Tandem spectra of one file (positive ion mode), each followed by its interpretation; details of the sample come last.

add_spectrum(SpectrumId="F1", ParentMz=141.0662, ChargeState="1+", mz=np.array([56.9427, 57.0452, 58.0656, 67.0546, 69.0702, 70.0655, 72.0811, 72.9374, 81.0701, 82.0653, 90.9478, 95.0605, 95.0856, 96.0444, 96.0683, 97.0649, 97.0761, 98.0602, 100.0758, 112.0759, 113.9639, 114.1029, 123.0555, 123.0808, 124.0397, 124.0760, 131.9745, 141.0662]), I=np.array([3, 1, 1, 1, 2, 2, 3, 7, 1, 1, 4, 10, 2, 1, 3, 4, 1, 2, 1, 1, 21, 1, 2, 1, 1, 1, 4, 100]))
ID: Best ion formula, uncertain: C6H9N2O2+. tR 0.4 min.

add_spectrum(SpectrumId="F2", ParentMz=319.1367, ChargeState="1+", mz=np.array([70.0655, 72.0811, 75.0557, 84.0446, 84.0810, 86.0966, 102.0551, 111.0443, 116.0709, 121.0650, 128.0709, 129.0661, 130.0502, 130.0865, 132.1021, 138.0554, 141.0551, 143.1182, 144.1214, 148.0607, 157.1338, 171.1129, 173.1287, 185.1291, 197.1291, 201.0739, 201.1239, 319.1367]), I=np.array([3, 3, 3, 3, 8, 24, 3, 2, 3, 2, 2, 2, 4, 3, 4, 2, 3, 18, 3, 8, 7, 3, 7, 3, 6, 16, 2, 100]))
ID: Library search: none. No confident formula. By mass alone: 173.1287 C8H17N2O2+, 171.1129 C8H15N2O2+, 157.1338 C8H17N2O+, 148.0607 C5H10NO4+, 143.1182 C7H15N2O+, 141.0551 C7H9O3+, 138.0554 C7H8NO2+, 132.1021 C6H14NO2+, 130.0865 C6H12NO2+, 130.0502 C5H8NO3+, 129.0661 C5H9N2O2+, 128.0709 C6H10NO2+, 121.0650 C8H9O+, 116.0709 C5H10NO2+, 111.0443 C6H7O2+, 102.0551 C4H8NO2+, 86.0966 C5H12N+, 84.0810 C5H10N+, 84.0446 C4H6NO+, 75.0557 C2H7N2O+, 72.0811 C4H10N+, 70.0655 C4H8N+. Often a marker: 86.0966 (leucine or isoleucine immonium), 84.0810 (lysine or pipecolate immonium); isomers are possible. tR 0.5 min.

add_spectrum(SpectrumId="F3", ParentMz=285.1446, ChargeState="1+", mz=np.array([70.0655, 72.0811, 81.0337, 84.0810, 98.0601, 99.0441, 104.1070, 112.0871, 113.0599, 116.0708, 117.0547, 128.0706, 130.0868, 140.0709, 142.0865, 153.0410, 158.0925, 169.0357, 175.1194, 197.0926, 211.1080, 226.1314, 241.0819, 266.1863, 267.1340, 269.1132, 270.1210, 285.1444]), I=np.array([20, 4, 4, 14, 8, 4, 4, 5, 7, 8, 4, 4, 5, 4, 5, 14, 8, 14, 7, 23, 6, 9, 14, 6, 4, 6, 12, 100]), annotation=["C4H8N+", "C4H10N+", "C5H5O+", "C5H10N+", "C5H8NO+", "C5H7O2+", "C5H14NO+", "", "C6H9O2+", "C5H10NO2+", "C5H9O3+", "C6H10NO2+", "C6H12NO2+", "C7H10NO2+", "C7H12NO2+", "", "", "", "", "C9H13N2O3+", "C10H15N2O3+", "C11H18N2O3+•", "C10H13N2O5+", "", "C13H19N2O4+", "C12H17N2O5+", "C12H18N2O5+•", "precursor"])
ID: Likely Palythene, CC=CNC1=C(OC)C(=NCC(=O)O)CC(O)(CO)C1 (C13H20N2O5, [M+H]+). A better scan would help confirm this. tR 0.5 min.
Chance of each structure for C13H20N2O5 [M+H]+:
- Palythene, CC=CNC1=C(OC)C(=NCC(=O)O)CC(O)(CO)C1, p=0.88
- none of these, p=0.12

add_spectrum(SpectrumId="F4", ParentMz=350.1219, ChargeState="1+", mz=np.array([70.0655, 72.0811, 81.0337, 84.0809, 86.0967, 110.0713, 116.0707, 120.0811, 130.0866, 132.1021, 143.0318, 150.0916, 166.0866, 167.0705, 173.1289, 188.0686, 201.0617, 201.1241, 230.0789, 237.1218, 252.1003, 262.1078, 267.1344, 270.1106, 295.1656, 306.1313, 332.1105, 350.1215]), I=np.array([6, 9, 6, 22, 15, 4, 7, 25, 7, 8, 15, 10, 30, 5, 7, 13, 6, 5, 25, 5, 6, 5, 12, 7, 12, 5, 12, 100]), annotation=["C4H8N+", "C4H10N+", "C5H5O+", "C5H10N+", "C5H12N+", "", "C5H10NO2+", "C8H10N+", "C6H12NO2+", "C6H14NO2+", "C4H8NaO4+", "C9H12NO+", "C9H12NO2+", "C9H11O3+", "", "C9H11NNaO2+", "", "", "C11H13NNaO3+", "", "", "C14H16NO4+", "", "C14H17NNaO3+", "", "C14H21NNaO5+", "C15H19NNaO6+", "precursor"])
ID: Likely formula C15H21NO7 ([M+Na]+, ion C15H21NNaO7+). A better scan would help confirm this. tR 0.5 min.

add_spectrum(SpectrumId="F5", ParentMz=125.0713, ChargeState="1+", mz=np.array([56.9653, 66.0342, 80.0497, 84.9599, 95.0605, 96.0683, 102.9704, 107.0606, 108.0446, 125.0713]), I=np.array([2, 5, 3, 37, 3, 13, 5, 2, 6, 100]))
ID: Likely formula C6H8N2O ([M+H]+, ion C6H9N2O+). tR 0.5 min.

add_spectrum(SpectrumId="F6", ParentMz=246.1452, ChargeState="1+", mz=np.array([69.0702, 70.0655, 72.0811, 84.0809, 86.0966, 87.0554, 98.0237, 100.0758, 110.0239, 114.0665, 116.0708, 118.0865, 121.0651, 124.0397, 128.0709, 130.0866, 132.1022, 141.1026, 143.1181, 155.1180, 166.0865, 183.1133, 187.1080, 200.1287, 200.1398, 212.0921, 229.1183, 246.1478]), I=np.array([21, 17, 35, 22, 84, 42, 18, 17, 17, 20, 19, 18, 87, 15, 17, 15, 22, 65, 58, 17, 88, 20, 52, 36, 31, 100, 54, 26]), annotation=["C5H9+", "C4H8N+", "C4H10N+", "C5H10N+", "C5H12N+", "C3H7N2O+", "C4H4NO2+", "C5H10NO+", "C5H4NO2+", "C4H8N3O+", "C5H10NO2+", "C5H12NO2+", "C8H9O+", "C6H6NO2+", "C6H10NO2+", "C6H12NO2+", "C6H14NO2+", "C7H13N2O+", "C7H15N2O+", "C8H15N2O+", "C9H12NO2+", "C9H15N2O2+", "C8H15N2O3+", "", "C9H18N3O2+", "", "C10H17N2O4+", "precursor"])
ID: Likely formula C10H19N3O4 ([M+H]+, ion C10H20N3O4+). tR 0.6 min.
Chance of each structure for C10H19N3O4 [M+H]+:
- Asparaginyl-Isoleucine, CCC(C)C(NC(=O)C(N)CC(N)=O)C(=O)O, p=0.18
- Asn-Leu, CC(C)CC(NC(=O)C(N)CC(N)=O)C(=O)O, p=0.04
- none of these, p=0.78

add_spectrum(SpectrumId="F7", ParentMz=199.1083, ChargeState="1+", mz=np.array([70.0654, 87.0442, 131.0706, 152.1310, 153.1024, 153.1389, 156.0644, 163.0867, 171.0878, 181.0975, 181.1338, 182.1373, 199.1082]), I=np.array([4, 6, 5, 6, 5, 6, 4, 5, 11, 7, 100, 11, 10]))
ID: Best ion formula, uncertain: C9H15N2O3+. A better scan would help confirm this. Some main peaks are unassigned, so the spectrum may be mixed. tR 0.5 min.

add_spectrum(SpectrumId="F8", ParentMz=226.1078, ChargeState="1+", mz=np.array([70.0655, 84.0446, 84.0810, 87.0442, 110.0603, 113.9639, 116.0708, 124.0759, 136.0761, 148.0998, 152.0708, 162.0551, 163.1232, 165.0549, 167.0705, 167.0816, 180.0658, 180.1022, 181.0976, 190.0502, 190.0867, 208.0607, 208.0974, 208.1336, 209.0455, 209.0924, 209.1289, 226.1075]), I=np.array([24, 14, 13, 8, 10, 10, 19, 6, 6, 15, 14, 7, 15, 9, 13, 12, 42, 14, 9, 13, 8, 21, 25, 7, 13, 15, 10, 100]), annotation=["C4H8N+", "C4H6NO+", "C5H10N+", "C4H7O2+", "C6H8NO+", "", "C5H10NO2+", "C7H10NO+", "C8H10NO+", "", "C8H10NO2+", "C9H8NO2+", "", "C9H9O3+", "C9H11O3+", "", "C9H10NO3+", "C10H14NO2+", "", "", "C11H12NO2+", "", "C11H14NO3+", "", "", "", "", "precursor"])
ID: Likely formula C11H15NO4 ([M+H]+, ion C11H16NO4+). tR 0.5 min.
Chance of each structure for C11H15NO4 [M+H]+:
- O=C(O)C(Cc1ccc(O)cc1)NCCO (in silico), p=0.07
- 2-(1-hydroxyethylamino)-3-(4-hydroxyphenyl)propanoic acid, CC(O)NC(Cc1ccc(O)cc1)C(=O)O, p=0.04
- none of these, p=0.89

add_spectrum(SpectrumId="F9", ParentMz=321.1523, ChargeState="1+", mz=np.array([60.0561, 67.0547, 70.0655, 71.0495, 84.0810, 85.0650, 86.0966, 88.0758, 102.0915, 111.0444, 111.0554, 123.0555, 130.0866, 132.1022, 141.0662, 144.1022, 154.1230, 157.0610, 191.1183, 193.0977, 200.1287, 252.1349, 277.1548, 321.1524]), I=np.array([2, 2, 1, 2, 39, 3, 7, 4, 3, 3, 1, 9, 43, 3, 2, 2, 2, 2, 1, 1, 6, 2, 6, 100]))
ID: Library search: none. Formula candidates: C10H21N6O6+ (score 0.10, explains 84%). By mass alone: 157.0610 C6H9N2O3+, 154.1230 C9H16NO+, 132.1022 C6H14NO2+, 130.0866 C6H12NO2+, 123.0555 C6H7N2O+, 111.0444 C6H7O2+, 102.0915 C5H12NO+, 88.0758 C4H10NO+, 86.0966 C5H12N+, 85.0650 C5H9O+, 84.0810 C5H10N+, 71.0495 C4H7O+. Often a marker: 86.0966 (leucine or isoleucine immonium), 84.0810 (lysine or pipecolate immonium); isomers are possible. tR 0.5 min.

add_spectrum(SpectrumId="F10", ParentMz=238.1076, ChargeState="1+", mz=np.array([70.0655, 84.0809, 87.0442, 89.0598, 101.0598, 110.0602, 111.0441, 124.0758, 130.0865, 136.0760, 140.0346, 140.0685, 162.0915, 165.0549, 174.0916, 182.0817, 192.0891, 192.1022, 193.0977, 193.1341, 194.0817, 194.1182, 202.0866, 220.0721, 220.0970, 221.1010, 221.1284, 238.1076]), I=np.array([2, 8, 4, 3, 3, 5, 3, 2, 3, 21, 15, 2, 2, 9, 5, 14, 3, 9, 9, 4, 3, 3, 5, 3, 53, 6, 4, 100]), annotation=["C4H8N+", "C5H10N+", "C4H7O2+", "C4H9O2+", "C5H9O2+", "C6H8NO+", "C6H7O2+", "C7H10NO+", "C6H12NO2+", "C8H10NO+", "C6H6NO3+", "", "C10H12NO+", "C9H9O3+", "C11H12NO+", "C9H12NO3+", "", "C11H14NO2+", "", "", "C10H12NO3+", "C11H16NO2+", "C12H12NO2+", "", "C12H14NO3+", "", "", "precursor"])
ID: [M+H]+ of C12H15NO4; best candidate, uncertain: 3-(4-hydroxyphenyl)-2-(propanoylamino)propanoic acid, CCC(=O)NC(Cc1ccc(O)cc1)C(=O)O. Class: Carboxylic acids and derivatives. tR 0.5 min.
Chance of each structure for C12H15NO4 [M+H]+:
- 3-(4-hydroxyphenyl)-2-(propanoylamino)propanoic acid, CCC(=O)NC(Cc1ccc(O)cc1)C(=O)O, p=0.50
- none of these, p=0.50

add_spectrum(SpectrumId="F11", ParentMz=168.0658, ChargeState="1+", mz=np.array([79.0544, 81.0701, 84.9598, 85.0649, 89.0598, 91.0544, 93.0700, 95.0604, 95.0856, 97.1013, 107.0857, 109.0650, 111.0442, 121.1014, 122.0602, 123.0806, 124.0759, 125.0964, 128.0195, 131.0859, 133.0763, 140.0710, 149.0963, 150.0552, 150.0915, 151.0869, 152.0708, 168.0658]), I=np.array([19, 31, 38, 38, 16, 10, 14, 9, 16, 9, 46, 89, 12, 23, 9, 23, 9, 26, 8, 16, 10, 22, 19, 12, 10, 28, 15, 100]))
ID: Likely formula C8H9NO3 ([M+H]+, ion C8H10NO3+). tR 0.5 min.

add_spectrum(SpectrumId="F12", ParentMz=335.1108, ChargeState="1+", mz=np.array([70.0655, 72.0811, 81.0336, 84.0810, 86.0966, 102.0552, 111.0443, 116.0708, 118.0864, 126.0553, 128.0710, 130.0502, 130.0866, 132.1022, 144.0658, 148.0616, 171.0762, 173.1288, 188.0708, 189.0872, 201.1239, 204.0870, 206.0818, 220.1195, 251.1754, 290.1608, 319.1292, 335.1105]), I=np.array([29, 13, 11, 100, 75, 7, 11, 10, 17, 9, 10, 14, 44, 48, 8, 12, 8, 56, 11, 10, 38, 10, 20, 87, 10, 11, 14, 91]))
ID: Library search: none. No confident formula. By mass alone: 173.1288 C8H17N2O2+, 171.0762 C7H11N2O3+, 144.0658 C6H10NO3+, 132.1022 C6H14NO2+, 130.0866 C6H12NO2+, 130.0502 C5H8NO3+, 128.0710 C6H10NO2+, 126.0553 C6H8NO2+, 118.0864 C5H12NO2+, 116.0708 C5H10NO2+, 111.0443 C6H7O2+, 102.0552 C4H8NO2+, 86.0966 C5H12N+, 84.0810 C5H10N+, 81.0336 C5H5O+, 72.0811 C4H10N+, 70.0655 C4H8N+. Often a marker: 86.0966 (leucine or isoleucine immonium), 84.0810 (lysine or pipecolate immonium), 70.0655 (proline immonium); isomers are possible. tR 0.4 min.

add_spectrum(SpectrumId="F13", ParentMz=324.1295, ChargeState="1+", mz=np.array([69.0339, 70.0655, 81.0337, 83.0493, 84.0810, 85.0286, 86.0966, 91.0391, 97.0286, 99.0442, 100.0475, 104.1072, 111.0442, 117.0548, 127.0392, 130.0866, 132.1022, 145.0499, 146.0532, 184.0740, 192.0770]), I=np.array([39, 4, 6, 22, 13, 8, 5, 4, 3, 86, 5, 3, 3, 15, 19, 6, 5, 100, 6, 5, 7]), annotation=["C4H5O+", "", "C5H5O+", "C5H7O+", "", "C4H5O2+", "", "C3H7O3+", "", "C5H7O2+", "", "", "", "C5H9O3+", "C6H7O3+", "", "", "C6H9O4+", "", "", ""])
ID: Likely formula C12H18O9 ([M+NH4]+, ion C12H22NO9+). tR 0.5 min.

add_spectrum(SpectrumId="F14", ParentMz=278.1607, ChargeState="1+", mz=np.array([59.0496, 70.0655, 81.0337, 83.0493, 84.0809, 85.0286, 86.0966, 87.0442, 88.1123, 97.0286, 98.0966, 99.0442, 101.0599, 111.0442, 113.0599, 130.0866, 143.0706, 145.0736, 196.1339, 214.1441, 232.0831, 232.1545, 242.1389, 260.0223, 260.0782, 260.1495, 261.1516, 262.1293]), I=np.array([15, 10, 32, 11, 36, 41, 25, 16, 24, 15, 10, 15, 44, 14, 25, 25, 45, 21, 13, 88, 22, 25, 59, 18, 36, 100, 14, 13]), annotation=["C3H7O+", "C4H8N+", "C5H5O+", "C5H7O+", "C5H10N+", "C4H5O2+", "C5H12N+", "C4H7O2+", "C5H14N+", "C5H5O2+", "C6H12N+", "C5H7O2+", "C5H9O2+", "C6H7O2+", "C6H9O2+", "C6H12NO2+", "C7H11O3+", "", "C11H18NO2+", "C11H20NO3+", "", "C11H22NO4+", "C12H20NO4+", "", "", "C12H22NO5+", "", "C11H20NO6+"])
ID: Likely formula C12H23NO6 ([M+H]+, ion C12H24NO6+). tR 0.5 min.

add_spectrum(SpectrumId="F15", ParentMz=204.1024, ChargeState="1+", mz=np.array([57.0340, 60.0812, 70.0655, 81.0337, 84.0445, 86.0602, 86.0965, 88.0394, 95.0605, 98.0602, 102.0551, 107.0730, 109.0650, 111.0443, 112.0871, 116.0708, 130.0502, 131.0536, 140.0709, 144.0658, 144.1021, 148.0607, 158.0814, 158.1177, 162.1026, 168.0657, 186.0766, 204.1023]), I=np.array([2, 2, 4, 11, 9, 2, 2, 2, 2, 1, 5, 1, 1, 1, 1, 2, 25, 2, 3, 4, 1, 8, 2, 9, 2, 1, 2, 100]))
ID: Best ion formula, uncertain: C12H14NO2+. Another ion of the same compound would help confirm this. tR 0.4 min.

add_spectrum(SpectrumId="F16", ParentMz=322.1763, ChargeState="1+", mz=np.array([60.0561, 69.0339, 70.0655, 81.0337, 83.0494, 84.0809, 85.0287, 86.0966, 88.0758, 91.0390, 97.0285, 99.0442, 111.0443, 117.0549, 120.0446, 123.0556, 125.0235, 127.0393, 130.0866, 132.1022, 145.0499, 160.0603, 192.0772, 200.1285, 233.0897, 277.1548, 322.1761]), I=np.array([7, 35, 8, 7, 22, 31, 5, 11, 4, 5, 5, 82, 5, 13, 3, 6, 5, 18, 28, 9, 100, 3, 11, 5, 3, 5, 51]), annotation=["", "C4H5O+", "C4H8N+", "C5H5O+", "C5H7O+", "C5H10N+", "C4H5O2+", "C5H12N+", "", "C3H7O3+", "C5H5O2+", "C5H7O2+", "C6H7O2+", "C5H9O3+", "", "C6H7N2O+", "C6H5O3+", "C6H7O3+", "C6H12NO2+", "C6H14NO2+", "C6H9O4+", "", "C9H10N3O2+", "C10H18NO3+", "", "C15H21N2O3+", "precursor"])
ID: Best ion formula, uncertain: C16H24N3O4+. The call may need more than this one scan. tR 0.5 min.

add_spectrum(SpectrumId="F17", ParentMz=291.0494, ChargeState="1+", mz=np.array([70.0655, 72.0811, 81.0337, 84.0810, 86.0966, 99.0442, 100.0758, 111.0442, 112.0870, 113.0711, 116.0707, 117.0549, 118.0864, 129.0547, 130.0866, 132.1022, 144.1022, 158.1540, 159.0765, 160.0607, 175.0020, 175.0229, 176.0264, 195.1131, 220.0827, 229.1100, 245.0954, 291.0499]), I=np.array([34, 14, 15, 45, 49, 11, 11, 11, 10, 9, 10, 9, 7, 10, 15, 47, 10, 14, 18, 12, 55, 100, 8, 13, 7, 14, 14, 11]), annotation=["C4H8N+", "C4H10N+", "C5H5O+", "C5H10N+", "", "C5H7O2+", "C5H10NO+", "C6H7O2+", "C5H10N3+", "C5H9N2O+", "C5H10NO2+", "C5H9O3+", "", "", "", "", "", "", "C6H11N2O3+", "C6H10NO4+", "", "", "", "", "", "", "", "precursor"])
ID: [M+K]+ of C10H12N4O4; a weak lead is Deoxyinosine, O=c1[nH]cnc2c1ncn2C1CC(O)C(CO)O1 or something close to it. Another ion of the same compound would help confirm this. tR 0.4 min.

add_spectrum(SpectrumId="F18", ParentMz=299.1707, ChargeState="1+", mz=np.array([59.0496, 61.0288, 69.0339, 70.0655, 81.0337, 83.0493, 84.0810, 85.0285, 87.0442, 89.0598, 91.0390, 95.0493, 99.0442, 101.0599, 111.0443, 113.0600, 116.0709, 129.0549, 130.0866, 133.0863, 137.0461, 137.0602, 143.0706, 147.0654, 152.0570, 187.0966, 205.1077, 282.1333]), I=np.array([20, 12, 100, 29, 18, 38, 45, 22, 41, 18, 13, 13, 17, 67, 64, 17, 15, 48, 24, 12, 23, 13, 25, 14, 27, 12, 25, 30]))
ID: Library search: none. No confident formula. By mass alone: 137.0461 C5H5N4O+, 133.0863 C6H13O3+, 130.0866 C6H12NO2+, 116.0709 C5H10NO2+, 99.0442 C5H7O2+, 95.0493 C6H7O+, 91.0390 C3H7O3+, 89.0598 C4H9O2+, 87.0442 C4H7O2+, 85.0285 C4H5O2+, 84.0810 C5H10N+, 83.0493 C5H7O+, 81.0337 C5H5O+, 70.0655 C4H8N+, 69.0339 C4H5O+, 61.0288 C2H5O2+, 59.0496 C3H7O+. Often a marker: 89.0598 (polyethylene glycol unit), 84.0810 (lysine or pipecolate immonium), 70.0655 (proline immonium); isomers are possible. tR 0.5 min.

add_spectrum(SpectrumId="F19", ParentMz=330.1669, ChargeState="1+", mz=np.array([69.0338, 70.0655, 72.0811, 84.0810, 85.0286, 97.0285, 115.0869, 116.0708, 120.0811, 121.0844, 127.0392, 130.0865, 132.0811, 133.0845, 143.0819, 149.0601, 166.0864, 167.0898, 178.0866, 179.0896, 189.1238, 247.1163, 265.1270, 266.1293, 293.1216, 294.1240, 311.1321, 312.1339]), I=np.array([13, 18, 20, 30, 8, 15, 11, 48, 45, 33, 16, 11, 26, 22, 16, 15, 29, 34, 10, 15, 11, 9, 38, 12, 52, 19, 100, 31]), annotation=["C4H5O+", "C4H8N+", "C4H10N+", "C5H10N+", "C4H5O2+", "C5H5O2+", "C5H11N2O+", "C5H10NO2+", "C8H10N+", "", "C6H7O3+", "C6H12NO2+", "C9H10N+", "", "C6H11N2O2+", "C9H9O2+", "C9H12NO2+", "", "C10H12NO2+", "", "C8H17N2O3+", "", "", "", "", "", "", ""])
ID: Best ion formula, uncertain: C14H24N3O6+. A better scan would help confirm this. tR 0.5 min.

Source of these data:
Sample origin: Homo sapiens
Mass spectrometer: Q Exactive
Study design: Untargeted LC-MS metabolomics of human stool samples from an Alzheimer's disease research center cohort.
Material: stool
Title: U19 Stanford ADRC Samples
Repository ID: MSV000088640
